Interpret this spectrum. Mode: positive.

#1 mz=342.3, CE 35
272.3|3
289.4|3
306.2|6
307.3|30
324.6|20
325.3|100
Ion formula probably C20H40NO3+. This spectrum alone may not be enough to confirm it. Estimated probability 0.76. RT 4055 s.

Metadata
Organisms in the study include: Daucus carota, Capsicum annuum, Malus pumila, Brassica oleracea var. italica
MS platform: LTQ-FT (Thermo Fisher Scientific)
Sample: organism: Allium cepa; tissue: peeled bulb; isolate: KDRI2022_SE62_KP012
Data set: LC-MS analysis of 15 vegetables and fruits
